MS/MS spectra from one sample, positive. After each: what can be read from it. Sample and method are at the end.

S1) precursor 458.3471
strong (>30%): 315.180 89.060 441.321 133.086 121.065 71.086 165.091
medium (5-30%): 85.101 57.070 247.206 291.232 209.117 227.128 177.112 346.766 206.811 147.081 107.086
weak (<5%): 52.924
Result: Tentatively CCCCCCC(C)(C)c1ccc(OCCOCCOCCOCCOCCO)cc1 or a related isomer (C25H44O6, [M+NH4]+). Class: Benzene and substituted derivatives. Confidence 0.52.
Chance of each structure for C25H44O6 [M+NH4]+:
CCCCCCC(C)(C)c1ccc(OCCOCCOCCOCCOCCO)cc1, p=0.40
CCCCCCCCCc1ccc(OCCOCCOCCOCCOCCO)cc1, p=0.12
CCC(C)CCC(CC)c1ccc(OCCOCCOCCOCCOCCO)cc1, p=0.03
something else, p=0.45
Assigned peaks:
441.321 C25H45O6+ (NH3 lost)
315.180 C16H27O6+ (C9H21N lost)
247.206 C17H27O+
227.128 C12H19O4+
209.117 C12H17O3+
165.091 C10H13O2+
147.081 C10H11O+
121.065 C8H9O+
107.086 C8H11+
85.101 C6H13+
71.086 C5H11+
57.070 C4H9+

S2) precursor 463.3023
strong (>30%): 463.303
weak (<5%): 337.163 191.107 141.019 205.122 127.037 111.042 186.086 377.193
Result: Tentatively CCCCCCC(C)(C)c1ccc(OCCOCCOCCOCCOCCO)cc1 or a related isomer (C25H44O6, [M+Na]+). This ion alone may not settle the call. Confidence 0.52.
Assigned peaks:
463.303 precursor
377.193 C19H30NaO6+ (C6H14 lost)
337.163 C16H26NaO6+ (C9H18 lost)
205.122 C13H17O2+
191.107 C12H15O2+
141.019 C6H5O4+
127.037 C4H8NaO3+
111.042 C4H8NaO2+

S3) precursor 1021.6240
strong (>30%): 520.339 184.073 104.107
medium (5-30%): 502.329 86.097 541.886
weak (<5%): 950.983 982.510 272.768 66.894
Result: By mass alone: 104.107 C5H14NO+, 86.097 C5H12N+. Often a marker: 104.107 (choline); isomers are possible. Formula: undetermined. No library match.
